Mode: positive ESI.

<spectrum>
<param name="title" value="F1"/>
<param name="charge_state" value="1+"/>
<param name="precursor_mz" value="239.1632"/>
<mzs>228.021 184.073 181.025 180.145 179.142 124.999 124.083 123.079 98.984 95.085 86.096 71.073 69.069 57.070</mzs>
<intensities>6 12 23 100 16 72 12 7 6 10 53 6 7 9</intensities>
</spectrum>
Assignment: Mass differences fit C2H4O2 to 179.142. Fragments with one fitting formula: 123.079 C8H11O+, 95.085 C7H11+, 86.096 C5H12N+, 69.069 C5H9+, 57.070 C4H9+. No confident formula. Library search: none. Elutes at 776 s.

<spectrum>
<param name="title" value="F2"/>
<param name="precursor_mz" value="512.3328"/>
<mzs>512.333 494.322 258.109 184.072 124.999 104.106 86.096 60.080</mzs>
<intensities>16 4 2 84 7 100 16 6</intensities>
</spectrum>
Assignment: A weak lead: LPC 16:0;O, C24H50NO8P, [M+H]+. Elutes at 777 s.
Fragment ions: 60.080 C3H10N+ | 86.096 C5H12N+ | 104.106 C5H14NO+ | 124.999 C2H6O4P+ | 184.072 C5H15NO4P+ | 494.322 C24H49NO7P+ loss of H2O | 512.333 C24H51NO8P+ precursor

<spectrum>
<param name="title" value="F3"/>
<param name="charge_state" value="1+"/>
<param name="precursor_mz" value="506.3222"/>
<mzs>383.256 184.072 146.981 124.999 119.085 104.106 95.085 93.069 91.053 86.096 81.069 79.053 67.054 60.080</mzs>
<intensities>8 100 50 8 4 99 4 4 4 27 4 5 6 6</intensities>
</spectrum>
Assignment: C25H49NO7P+; most likely C25H48NO7P as [M+H]+. No structure assigned. Likely class: Glycerophospholipids. Elutes at 778 s.
Fragment ions: 60.080 C3H10N+ | 67.054 C5H7+ | 79.053 C6H7+ | 86.096 C5H12N+ | 91.053 C7H7+ | 95.085 C7H11+ | 104.106 C5H14NO+ | 119.085 C9H11+ | 124.999 C2H6O4P+ | 184.072 C5H15NO4P+

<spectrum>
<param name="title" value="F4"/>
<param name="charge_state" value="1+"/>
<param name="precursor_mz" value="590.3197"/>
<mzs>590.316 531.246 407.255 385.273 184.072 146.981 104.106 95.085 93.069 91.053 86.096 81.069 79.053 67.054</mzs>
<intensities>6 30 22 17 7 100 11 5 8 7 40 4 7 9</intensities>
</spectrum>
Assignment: A weak lead: LPC 22:6, C30H50NO7P, [M+Na]+. Elutes at 778 s.
Fragment ions: 67.054 C5H7+ | 79.053 C6H7+ | 81.069 C6H9+ | 86.096 C5H12N+ | 91.053 C7H7+ | 93.069 C7H9+ | 95.085 C7H11+ | 104.106 C5H14NO+ | 146.981 C2H5NaO4P+ | 385.273 C28H35N+• | 407.255 C27H35O3+ loss of C3H15NNaO4P | 590.316 C30H50NNaO7P+ precursor

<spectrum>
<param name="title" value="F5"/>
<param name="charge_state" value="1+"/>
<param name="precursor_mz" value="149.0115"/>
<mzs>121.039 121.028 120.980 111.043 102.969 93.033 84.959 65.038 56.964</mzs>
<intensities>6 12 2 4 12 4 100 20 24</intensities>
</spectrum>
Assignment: Likely calcium adduct ion: CaC3H9O4+. This scan alone may not settle the call. Elutes at 778 s.

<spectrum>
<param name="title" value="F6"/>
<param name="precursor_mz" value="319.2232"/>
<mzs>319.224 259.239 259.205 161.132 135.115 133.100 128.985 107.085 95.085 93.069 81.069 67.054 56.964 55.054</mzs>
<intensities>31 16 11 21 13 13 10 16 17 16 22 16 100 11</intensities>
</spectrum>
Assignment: Ion formula probably C18H32NaO3+. This scan alone may not settle the call. Elutes at 778 s.

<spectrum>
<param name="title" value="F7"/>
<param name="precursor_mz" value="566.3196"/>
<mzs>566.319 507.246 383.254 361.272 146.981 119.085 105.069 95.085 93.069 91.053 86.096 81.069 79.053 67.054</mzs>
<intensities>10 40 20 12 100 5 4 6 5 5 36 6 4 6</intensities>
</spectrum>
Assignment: C28H50NNaO7P+; most likely C28H50NO7P as [M+Na]+. No structure assigned. Likely class: Glycerophospholipids. Elutes at 778 s.
Fragment ions: 67.054 C5H7+ | 79.053 C6H7+ | 81.069 C6H9+ | 86.096 C5H12N+ | 91.053 C7H7+ | 93.069 C7H9+ | 95.085 C7H11+ | 119.085 C9H11+ | 146.981 C2H5NaO4P+ | 361.272 C23H37O3+ | 507.246 C25H41NaO7P+ loss of C3H9N | 566.319 C28H50NNaO7P+ precursor

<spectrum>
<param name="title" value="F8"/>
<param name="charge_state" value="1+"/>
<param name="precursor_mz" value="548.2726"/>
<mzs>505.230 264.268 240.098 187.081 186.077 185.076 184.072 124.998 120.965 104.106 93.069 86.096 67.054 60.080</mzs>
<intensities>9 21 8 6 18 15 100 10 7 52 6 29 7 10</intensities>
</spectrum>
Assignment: Ion formula probably C27H44NNaO7P+. This scan alone may not settle the call. Elutes at 779 s.
Fragment ions: 60.080 C3H10N+ | 67.054 C5H7+ | 86.096 C5H12N+ | 93.069 C7H9+ | 104.106 C5H14NO+ | 264.268 C18H34N+ | 505.230 C25H39NaO7P+ loss of C2H5N

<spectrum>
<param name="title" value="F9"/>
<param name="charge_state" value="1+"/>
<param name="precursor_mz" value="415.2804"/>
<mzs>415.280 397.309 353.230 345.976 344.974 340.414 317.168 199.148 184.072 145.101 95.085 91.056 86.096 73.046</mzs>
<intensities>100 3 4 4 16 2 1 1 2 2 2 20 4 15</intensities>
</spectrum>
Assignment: Fragments with one fitting formula: 95.085 C7H11+, 86.096 C5H12N+. No confident formula. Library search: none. Elutes at 779 s.

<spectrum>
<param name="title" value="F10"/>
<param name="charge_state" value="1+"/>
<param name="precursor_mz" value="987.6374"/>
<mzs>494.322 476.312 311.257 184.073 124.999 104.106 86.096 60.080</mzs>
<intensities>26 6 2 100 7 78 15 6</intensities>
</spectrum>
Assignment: Ion formula probably C48H97N2O14P2+. Likely class: Glycerophospholipids. Elutes at 779 s.
Fragment ions: 60.080 C3H10N+ | 86.096 C5H12N+ | 104.106 C5H14NO+ | 124.999 C2H6O4P+ | 184.073 C5H15NO4P+ | 494.322 C31H44NO4+

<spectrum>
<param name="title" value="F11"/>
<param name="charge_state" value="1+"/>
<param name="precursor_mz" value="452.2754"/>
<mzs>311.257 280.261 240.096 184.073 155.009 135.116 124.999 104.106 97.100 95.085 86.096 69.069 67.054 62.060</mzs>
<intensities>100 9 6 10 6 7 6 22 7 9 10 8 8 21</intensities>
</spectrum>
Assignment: The ion is C21H43NO7P+. Elutes at 780 s.

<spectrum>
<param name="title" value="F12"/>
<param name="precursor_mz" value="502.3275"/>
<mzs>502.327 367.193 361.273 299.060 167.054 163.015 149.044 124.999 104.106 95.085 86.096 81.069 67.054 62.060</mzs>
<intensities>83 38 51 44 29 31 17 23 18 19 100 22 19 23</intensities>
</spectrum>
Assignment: Ion formula probably C26H49NO6P+. This scan alone may not settle the call. Elutes at 781 s.
Fragment ions: 62.060 C2H8NO+ | 67.054 C5H7+ | 81.069 C6H9+ | 86.096 C5H12N+ | 95.085 C7H11+ | 104.106 C5H14NO+ | 124.999 C2H6O4P+ | 163.015 C5H8O4P+ | 502.327 C26H49NO6P+ precursor

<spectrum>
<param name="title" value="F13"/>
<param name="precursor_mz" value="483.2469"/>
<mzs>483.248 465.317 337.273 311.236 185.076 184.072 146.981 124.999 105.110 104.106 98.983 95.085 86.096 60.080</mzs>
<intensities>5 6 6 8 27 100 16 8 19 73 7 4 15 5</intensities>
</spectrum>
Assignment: Fragments with one fitting formula: 104.106 C5H14NO+, 86.096 C5H12N+. No confident formula. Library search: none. Elutes at 781 s.

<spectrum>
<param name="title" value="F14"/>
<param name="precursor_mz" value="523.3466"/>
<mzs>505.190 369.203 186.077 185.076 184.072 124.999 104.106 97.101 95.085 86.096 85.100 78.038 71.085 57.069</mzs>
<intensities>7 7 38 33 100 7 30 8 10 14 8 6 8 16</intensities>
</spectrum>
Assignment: Fragments with one fitting formula: 104.106 C5H14NO+, 97.101 C7H13+, 95.085 C7H11+, 86.096 C5H12N+, 85.100 C6H13+, 71.085 C5H11+, 57.069 C4H9+. No confident formula. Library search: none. Elutes at 781 s.

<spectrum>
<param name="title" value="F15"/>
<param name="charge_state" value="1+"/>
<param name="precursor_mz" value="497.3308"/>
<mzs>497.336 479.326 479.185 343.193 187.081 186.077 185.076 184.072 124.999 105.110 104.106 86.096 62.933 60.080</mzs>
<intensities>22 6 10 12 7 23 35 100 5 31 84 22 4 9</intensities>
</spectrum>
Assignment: Fragments with one fitting formula: 104.106 C5H14NO+, 86.096 C5H12N+, 60.080 C3H10N+. No confident formula. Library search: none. Elutes at 781 s.

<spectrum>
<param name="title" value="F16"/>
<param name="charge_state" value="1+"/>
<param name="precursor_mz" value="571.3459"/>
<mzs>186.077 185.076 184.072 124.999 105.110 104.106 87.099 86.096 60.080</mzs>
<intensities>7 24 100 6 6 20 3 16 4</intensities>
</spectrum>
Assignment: Ion formula probably C27H53N2NaO7P+. Another ion of the same compound would help confirm this. Elutes at 781 s.
Fragment ions: 60.080 C3H10N+ | 86.096 C5H12N+ | 104.106 C5H14NO+

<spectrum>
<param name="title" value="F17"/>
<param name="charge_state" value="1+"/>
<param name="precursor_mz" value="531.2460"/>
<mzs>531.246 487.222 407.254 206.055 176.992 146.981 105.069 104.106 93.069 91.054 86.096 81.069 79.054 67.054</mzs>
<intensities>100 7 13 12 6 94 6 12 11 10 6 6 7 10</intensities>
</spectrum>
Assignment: Fragments with one fitting formula: 105.069 C8H9+, 104.106 C5H14NO+, 93.069 C7H9+, 91.054 C7H7+, 86.096 C5H12N+, 81.069 C6H9+, 79.054 C6H7+, 67.054 C5H7+. No confident formula. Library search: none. Elutes at 782 s.

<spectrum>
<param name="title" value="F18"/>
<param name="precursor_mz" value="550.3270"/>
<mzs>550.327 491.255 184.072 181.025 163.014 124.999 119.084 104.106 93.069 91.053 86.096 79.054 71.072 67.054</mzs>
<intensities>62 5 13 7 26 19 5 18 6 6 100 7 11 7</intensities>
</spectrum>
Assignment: Ion formula probably C30H49NO6P+. Likely class: Glycerophospholipids. Elutes at 782 s.
Chance of each structure for C30H49NO6P [M]+: CCC=CCC=CCC=CCC=CCC=CCC=CCCC(=O)OCC1COP(=O)(OCC[N+](C)(C)C)O1 (in silico) 0.09 | something else 0.91
Fragment ions: 67.054 C5H7+ | 79.054 C6H7+ | 86.096 C5H12N+ | 91.053 C7H7+ | 93.069 C7H9+ | 104.106 C5H14NO+ | 119.084 C9H11+ | 124.999 C2H6O4P+ | 163.014 C5H8O4P+ | 181.025 C5H10O5P+ | 184.072 C5H15NO4P+ | 550.327 C30H49NO6P+ precursor

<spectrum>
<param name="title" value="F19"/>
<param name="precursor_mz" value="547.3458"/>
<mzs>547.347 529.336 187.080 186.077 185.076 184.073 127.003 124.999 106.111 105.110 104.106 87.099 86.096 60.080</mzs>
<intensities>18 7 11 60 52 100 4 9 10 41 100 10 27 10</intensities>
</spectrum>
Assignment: Ion formula probably C25H53N2NaO7P+. Another ion of the same compound would help confirm this. Elutes at 782 s.
Fragment ions: 60.080 C3H10N+ | 86.096 C5H12N+ | 104.106 C5H14NO+ | 547.347 C25H53N2NaO7P+ precursor

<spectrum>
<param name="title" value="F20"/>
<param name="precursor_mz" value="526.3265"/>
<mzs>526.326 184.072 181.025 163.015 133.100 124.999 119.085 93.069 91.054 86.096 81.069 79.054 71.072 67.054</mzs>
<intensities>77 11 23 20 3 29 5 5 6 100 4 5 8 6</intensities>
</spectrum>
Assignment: Fragments with one fitting formula: 91.054 C7H7+, 86.096 C5H12N+, 67.054 C5H7+. Ranked ion formulas (unconfirmed): C28H49NO6P+, score 0.24. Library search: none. Elutes at 782 s.

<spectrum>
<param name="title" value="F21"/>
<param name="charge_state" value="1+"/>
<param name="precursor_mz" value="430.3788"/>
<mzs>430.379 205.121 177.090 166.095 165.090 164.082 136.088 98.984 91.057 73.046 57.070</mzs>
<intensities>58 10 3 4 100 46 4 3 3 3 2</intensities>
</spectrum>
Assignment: Fragments with one fitting formula: 165.090 C10H13O2+. Ranked ion formulas (unconfirmed): C25H53NO2P+, score 0.10. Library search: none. Elutes at 783 s.

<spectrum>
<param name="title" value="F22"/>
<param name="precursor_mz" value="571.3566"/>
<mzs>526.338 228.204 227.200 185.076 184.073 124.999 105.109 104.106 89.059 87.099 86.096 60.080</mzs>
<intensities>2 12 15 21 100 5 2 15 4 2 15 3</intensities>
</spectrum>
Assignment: [M+H]+ of LPC 22:5, C30H52NO7P. What was isolated is the M+1 isotope of that ion. Elutes at 783 s.

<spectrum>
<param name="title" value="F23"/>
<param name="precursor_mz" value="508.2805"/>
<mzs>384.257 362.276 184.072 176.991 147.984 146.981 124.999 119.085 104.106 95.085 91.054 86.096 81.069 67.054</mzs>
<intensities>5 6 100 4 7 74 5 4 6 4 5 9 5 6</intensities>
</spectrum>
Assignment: Ion formula probably C27H43NO6P+. Another ion of the same compound would help confirm this. Elutes at 783 s.
Fragment ions: 67.054 C5H7+ | 81.069 C6H9+ | 86.096 C5H12N+ | 91.054 C7H7+ | 95.085 C7H11+ | 104.106 C5H14NO+ | 124.999 C2H6O4P+ | 184.072 C5H15NO4P+

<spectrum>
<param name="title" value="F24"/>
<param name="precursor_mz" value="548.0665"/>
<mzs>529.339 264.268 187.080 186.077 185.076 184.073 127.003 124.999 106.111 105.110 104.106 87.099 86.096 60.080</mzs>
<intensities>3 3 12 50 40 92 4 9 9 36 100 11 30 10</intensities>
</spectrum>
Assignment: Fragments with one fitting formula: 104.106 C5H14NO+, 86.096 C5H12N+, 60.080 C3H10N+. No confident formula. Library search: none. Elutes at 783 s.

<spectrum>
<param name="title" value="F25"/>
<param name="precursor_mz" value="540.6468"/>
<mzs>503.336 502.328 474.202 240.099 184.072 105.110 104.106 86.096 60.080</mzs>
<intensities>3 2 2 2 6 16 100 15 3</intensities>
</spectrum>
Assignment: Fragments with one fitting formula: 104.106 C5H14NO+, 86.096 C5H12N+. No confident formula. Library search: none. Elutes at 783 s.

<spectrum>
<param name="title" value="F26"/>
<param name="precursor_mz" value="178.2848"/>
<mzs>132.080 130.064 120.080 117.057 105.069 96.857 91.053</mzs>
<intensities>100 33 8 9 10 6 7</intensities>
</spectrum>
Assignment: No confident formula. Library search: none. Elutes at 784 s.

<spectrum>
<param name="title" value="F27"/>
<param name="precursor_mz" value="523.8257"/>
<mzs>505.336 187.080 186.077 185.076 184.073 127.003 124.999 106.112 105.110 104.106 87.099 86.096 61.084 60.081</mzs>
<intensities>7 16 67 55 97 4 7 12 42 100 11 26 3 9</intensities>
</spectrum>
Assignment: Fragments with one fitting formula: 104.106 C5H14NO+, 86.096 C5H12N+, 60.081 C3H10N+. No confident formula. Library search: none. Elutes at 785 s.

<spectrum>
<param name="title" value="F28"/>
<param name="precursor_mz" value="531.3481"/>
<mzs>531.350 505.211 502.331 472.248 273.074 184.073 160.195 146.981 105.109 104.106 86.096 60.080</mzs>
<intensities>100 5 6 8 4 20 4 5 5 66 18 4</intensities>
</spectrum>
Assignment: Fragments with one fitting formula: 104.106 C5H14NO+, 86.096 C5H12N+, 60.080 C3H10N+. No confident formula. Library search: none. Elutes at 786 s.

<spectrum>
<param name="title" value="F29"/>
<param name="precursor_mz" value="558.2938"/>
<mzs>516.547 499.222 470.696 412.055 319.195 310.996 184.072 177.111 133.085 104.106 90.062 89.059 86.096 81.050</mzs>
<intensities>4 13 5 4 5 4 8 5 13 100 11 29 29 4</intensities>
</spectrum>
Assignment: A weak lead: LPC 18:2, C26H50NO7P, [M+K]+. Elutes at 786 s.
Fragment ions: 86.096 C5H12N+ | 104.106 C5H14NO+

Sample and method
Source: Homo sapiens
Mass spectrometer: Orbitrap Fusion Lumos
Material: plasma (NIST RM 8231 suite)
Extract: cold ethanol protein precipitation
Group: suite 1 material B
Method: C18 HSS T3, positive mode
Title: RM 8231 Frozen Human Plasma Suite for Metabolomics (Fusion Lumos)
